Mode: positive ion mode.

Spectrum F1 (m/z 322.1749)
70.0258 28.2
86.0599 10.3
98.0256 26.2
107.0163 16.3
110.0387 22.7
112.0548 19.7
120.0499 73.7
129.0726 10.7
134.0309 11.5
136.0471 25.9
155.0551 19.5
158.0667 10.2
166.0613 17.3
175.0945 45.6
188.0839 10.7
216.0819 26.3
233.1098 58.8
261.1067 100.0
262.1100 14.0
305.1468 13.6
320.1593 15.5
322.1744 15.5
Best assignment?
Losses from the precursor: NH3 to 305.1468. Fragments with one fitting formula: 86.0599 C4H8NO+. tR 0.4 min.

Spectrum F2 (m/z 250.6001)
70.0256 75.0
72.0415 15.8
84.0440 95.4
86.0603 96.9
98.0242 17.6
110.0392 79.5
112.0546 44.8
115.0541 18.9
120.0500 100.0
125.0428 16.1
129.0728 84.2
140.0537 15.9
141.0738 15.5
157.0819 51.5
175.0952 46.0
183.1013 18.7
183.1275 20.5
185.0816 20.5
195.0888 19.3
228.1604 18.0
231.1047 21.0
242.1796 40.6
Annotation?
Unknown. tR 2.4 min.

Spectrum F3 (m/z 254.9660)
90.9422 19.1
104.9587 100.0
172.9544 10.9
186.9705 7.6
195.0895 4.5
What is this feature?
Reads as inorganic or metal-containing ion. Estimated probability 0.80. tR 9.3 min.

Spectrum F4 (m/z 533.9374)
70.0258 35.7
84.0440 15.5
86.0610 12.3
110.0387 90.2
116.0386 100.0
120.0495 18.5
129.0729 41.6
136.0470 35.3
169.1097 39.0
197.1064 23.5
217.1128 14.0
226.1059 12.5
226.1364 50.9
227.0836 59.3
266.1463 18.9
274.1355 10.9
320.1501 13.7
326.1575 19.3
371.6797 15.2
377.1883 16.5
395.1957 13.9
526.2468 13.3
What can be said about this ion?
Fragments with one fitting formula: 84.0440 C4H6NO+. Commonly read as 84.0440 (glutamate or glutamine fragment), though other structures fit. tR 9.7 min.

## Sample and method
Species: Paenibacillus
Instrument: impact HD
Sample: time: 48 h; material: bacterial culture extract; medium: BHI
Title: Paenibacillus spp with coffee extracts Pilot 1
Tags: Paenibacillus, Coffee
